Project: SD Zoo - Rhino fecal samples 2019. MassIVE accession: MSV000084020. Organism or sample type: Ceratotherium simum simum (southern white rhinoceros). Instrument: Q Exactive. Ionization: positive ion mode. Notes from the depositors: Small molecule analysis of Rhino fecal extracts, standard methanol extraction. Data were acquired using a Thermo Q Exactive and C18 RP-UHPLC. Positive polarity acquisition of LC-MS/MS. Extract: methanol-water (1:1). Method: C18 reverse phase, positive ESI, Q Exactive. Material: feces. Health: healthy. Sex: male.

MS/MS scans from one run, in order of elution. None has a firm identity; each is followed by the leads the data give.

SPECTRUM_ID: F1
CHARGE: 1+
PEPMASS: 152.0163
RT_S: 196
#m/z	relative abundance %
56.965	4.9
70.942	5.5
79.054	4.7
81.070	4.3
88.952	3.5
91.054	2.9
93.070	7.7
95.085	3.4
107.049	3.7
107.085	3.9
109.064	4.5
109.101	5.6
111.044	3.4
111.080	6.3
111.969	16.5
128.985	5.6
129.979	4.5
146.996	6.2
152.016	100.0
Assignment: Not annotated.

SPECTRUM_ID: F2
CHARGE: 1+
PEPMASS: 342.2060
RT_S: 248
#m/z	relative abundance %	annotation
53.893	5.5
81.070	8.3	C6H9+
91.949	7.9
95.085	9.6	C7H11+
107.049	21.2	C7H7O+
121.065	24.2	C8H9O+
121.151	7.6
123.875	7.6
152.852	8.4
165.091	22.5	C10H13O2+
219.952	8.8
271.133	21.5	C17H19O3+
285.736	8.3
293.153	17.1	C20H21O2+
342.206	100.0	C21H28NO3+ precursor
Assignment: Tentative composition C21H28NO3+. Estimated probability 0.84.

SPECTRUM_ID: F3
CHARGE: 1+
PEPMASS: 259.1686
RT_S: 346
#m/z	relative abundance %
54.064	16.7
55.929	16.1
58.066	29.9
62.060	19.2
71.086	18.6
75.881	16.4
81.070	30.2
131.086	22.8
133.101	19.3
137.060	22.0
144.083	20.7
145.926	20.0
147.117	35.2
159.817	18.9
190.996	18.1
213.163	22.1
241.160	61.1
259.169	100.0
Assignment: Ion formula C17H23O2+; adduct and structure open.
